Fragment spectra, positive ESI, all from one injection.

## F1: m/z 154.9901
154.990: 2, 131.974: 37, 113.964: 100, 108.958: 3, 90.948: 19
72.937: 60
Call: Likely inorganic or metal-containing ion. Estimated probability 0.80. It comes off at 8.2 min.

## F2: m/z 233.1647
233.165: 100 "C14H21N2O+ (precursor)", 191.155: 3 "C12H19N2+ (C2H2O lost)", 190.158: 8 "C13H20N+ (HNCO lost)", 176.144: 3, 174.128: 19 "C12H16N+ (C2H5NO lost)"
171.915: 2, 162.127: 8 "C11H16N+ (C3H5NO lost)", 148.112: 15 "C10H14N+ (C4H7NO lost)", 51.998: 2
Call: C14H21N2O+; most likely C14H20N2O as [M+H]+. No structure assigned. Estimated probability 0.80. It comes off at 8.3 min.

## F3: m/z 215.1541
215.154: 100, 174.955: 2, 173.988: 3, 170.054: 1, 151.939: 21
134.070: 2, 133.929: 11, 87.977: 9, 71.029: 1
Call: Likely inorganic or metal-containing ion. Estimated probability 0.80. It comes off at 8.1 min.

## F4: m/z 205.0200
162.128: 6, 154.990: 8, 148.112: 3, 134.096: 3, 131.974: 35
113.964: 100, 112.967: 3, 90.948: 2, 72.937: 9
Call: Likely inorganic or metal-containing ion. Estimated probability 0.80. It comes off at 8.3 min.

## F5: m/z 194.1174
194.117: 100 "C11H16NO2+ (precursor)", 148.977: 27, 136.048: 2, 135.044: 64 "C8H7O2+ (C3H9N lost)", 134.096: 2
130.989: 1, 130.977: 6, 130.966: 16, 129.979: 9, 112.967: 13
111.968: 20, 107.049: 5 "C7H7O+ (C4H9NO lost)", 90.931: 1, 72.937: 2, 71.952: 2
71.941: 5, 71.930: 1, 70.958: 2, 70.942: 3, 58.066: 23 "C3H8N+ (C8H8O2 lost)"
Call: C11H16NO2+; most likely C11H16NO2 as [M]+. No structure assigned. Estimated probability 0.75. It comes off at 8.3 min.
Ranked candidates for C11H16NO2 [M]+: (4-carboxyphenyl)methyl-trimethylazanium, C[N+](C)(C)Cc1ccc(C(=O)O)cc1, p=0.53; not listed, p=0.47

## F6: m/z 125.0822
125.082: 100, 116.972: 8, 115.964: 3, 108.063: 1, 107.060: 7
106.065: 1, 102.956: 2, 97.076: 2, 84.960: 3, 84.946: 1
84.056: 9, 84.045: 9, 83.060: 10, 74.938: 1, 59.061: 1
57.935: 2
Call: Tentative composition C5H9N4+. It comes off at 8.4 min.

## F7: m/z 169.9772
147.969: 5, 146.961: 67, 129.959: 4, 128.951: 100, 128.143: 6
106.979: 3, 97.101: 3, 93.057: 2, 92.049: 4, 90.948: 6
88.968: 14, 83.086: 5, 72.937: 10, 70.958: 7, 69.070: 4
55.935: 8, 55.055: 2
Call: Likely inorganic or metal-containing ion. Estimated probability 0.80. It comes off at 8.4 min.

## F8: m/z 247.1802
247.180: 100 "C15H23N2O+ (precursor)", 188.144: 7 "C13H18N+ (C2H5NO lost)", 176.143: 10 "C12H18N+ (C3H5NO lost)", 162.128: 9 "C11H16N+ (C4H7NO lost)", 135.116: 12 "C10H15+ (C5H8N2O lost)"
124.087: 10, 109.101: 9 "C8H13+ (C7H10N2O lost)", 107.085: 7 "C8H11+ (C7H12N2O lost)", 95.085: 11 "C7H11+ (C8H12N2O lost)"
Call: C15H23N2O+; most likely C15H22N2O as [M+H]+. No structure assigned. A better scan would help confirm this. Estimated probability 0.71. It comes off at 8.3 min.

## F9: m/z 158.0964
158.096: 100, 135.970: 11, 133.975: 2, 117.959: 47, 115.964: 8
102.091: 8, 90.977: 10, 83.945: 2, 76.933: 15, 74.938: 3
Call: Likely inorganic or metal-containing ion. Estimated probability 0.80. It comes off at 8.1 min.

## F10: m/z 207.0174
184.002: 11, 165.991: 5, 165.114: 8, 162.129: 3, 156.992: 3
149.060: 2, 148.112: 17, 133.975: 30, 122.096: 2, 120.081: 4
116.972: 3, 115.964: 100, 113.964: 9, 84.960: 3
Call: Likely inorganic or metal-containing ion. Estimated probability 0.80. It comes off at 8.3 min.

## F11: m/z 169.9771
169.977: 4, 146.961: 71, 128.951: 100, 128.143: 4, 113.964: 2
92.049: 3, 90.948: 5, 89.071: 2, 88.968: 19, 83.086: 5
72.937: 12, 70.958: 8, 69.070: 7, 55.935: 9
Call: Likely inorganic or metal-containing ion. Estimated probability 0.80. It comes off at 8.1 min.

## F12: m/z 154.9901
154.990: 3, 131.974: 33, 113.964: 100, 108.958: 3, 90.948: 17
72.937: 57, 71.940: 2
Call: Likely inorganic or metal-containing ion. Estimated probability 0.80. It comes off at 8.4 min.

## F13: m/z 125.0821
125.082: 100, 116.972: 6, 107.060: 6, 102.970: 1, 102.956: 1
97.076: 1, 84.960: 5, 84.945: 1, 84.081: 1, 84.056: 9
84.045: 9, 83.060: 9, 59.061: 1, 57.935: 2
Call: Tentative composition C5H9N4+. It comes off at 8.2 min.

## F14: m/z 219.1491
219.149: 100 "C13H19N2O+ (precursor)", 202.160: 6, 176.143: 13 "C12H18N+ (HNCO lost)", 174.127: 7 "C12H16N+ (CH3NO lost)", 162.127: 12 "C11H16N+ (C2H3NO lost)"
160.112: 6 "C11H14N+ (C2H5NO lost)", 155.933: 3, 154.975: 7, 148.112: 20 "C10H14N+ (C3H5NO lost)", 136.964: 4
134.097: 5 "C9H12N+ (C4H7NO lost)", 72.081: 3 "C4H10N+ (C9H9NO lost)"
Call: C13H19N2O+; most likely C13H18N2O as [M+H]+. No structure assigned. Estimated probability 0.85. It comes off at 8.1 min.

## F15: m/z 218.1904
218.190: 100 "C15H24N+ (precursor)", 176.143: 10 "C12H18N+ (C3H6 lost)", 174.127: 11 "C12H16N+ (C3H8 lost)", 162.127: 5 "C11H16N+ (C4H8 lost)", 160.111: 3 "C11H14N+ (C4H10 lost)"
154.974: 10, 153.937: 22, 148.112: 13 "C10H14N+ (C5H10 lost)", 136.964: 3, 135.926: 5
134.096: 3 "C9H12N+ (C6H12 lost)", 82.945: 3, 54.012: 2
Call: Tentative composition C15H24N+. Estimated probability 0.63. It comes off at 8.3 min.
Ranked candidates for C15H23N [M+H]+: 3,5,5,8,8-pentamethyl-6,7-dihydronaphthalen-2-amine, Cc1cc2c(cc1N)C(C)(C)CCC2(C)C, p=0.21; Myrmicarin 217, CCCc1c(CC)c2n3c1CCC3CCC2, p=0.15; not listed, p=0.64

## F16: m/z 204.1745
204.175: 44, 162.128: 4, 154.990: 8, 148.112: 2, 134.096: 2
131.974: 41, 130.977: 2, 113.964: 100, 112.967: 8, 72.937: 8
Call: Ion formula C14H22N+; adduct and structure open. This ion alone may not settle the call. Some main peaks are unassigned, so the spectrum may be mixed. It comes off at 8.2 min.

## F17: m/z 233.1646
233.165: 100 "C14H21N2O+ (precursor)", 190.158: 12 "C13H20N+ (HNCO lost)", 174.128: 25 "C12H16N+ (C2H5NO lost)", 162.128: 10 "C11H16N+ (C3H5NO lost)", 150.935: 3
148.112: 16 "C10H14N+ (C4H7NO lost)", 53.923: 2
Call: C14H21N2O+; most likely C14H20N2O as [M+H]+. No structure assigned. Estimated probability 0.80. It comes off at 8.2 min.

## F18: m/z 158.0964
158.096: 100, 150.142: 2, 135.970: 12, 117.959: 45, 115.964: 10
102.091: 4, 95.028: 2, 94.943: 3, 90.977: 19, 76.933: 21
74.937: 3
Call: Likely inorganic or metal-containing ion. Estimated probability 0.80. It comes off at 8.3 min.

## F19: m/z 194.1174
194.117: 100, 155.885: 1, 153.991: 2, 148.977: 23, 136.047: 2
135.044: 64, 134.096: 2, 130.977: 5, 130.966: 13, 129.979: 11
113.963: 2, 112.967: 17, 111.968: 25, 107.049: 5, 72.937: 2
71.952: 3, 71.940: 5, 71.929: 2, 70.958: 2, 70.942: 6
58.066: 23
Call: C11H16NO2+; most likely C11H16NO2 as [M]+. No structure assigned. It comes off at 8.1 min.

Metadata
Species: Rattus
Instrument: Q Exactive
Preparation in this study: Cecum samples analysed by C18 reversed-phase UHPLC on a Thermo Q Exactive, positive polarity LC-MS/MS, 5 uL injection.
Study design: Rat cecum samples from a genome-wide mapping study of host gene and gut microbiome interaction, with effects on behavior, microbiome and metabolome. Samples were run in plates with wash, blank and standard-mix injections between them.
Material: cecum
Method: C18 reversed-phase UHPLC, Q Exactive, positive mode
Study: SEED - Rat Cecum
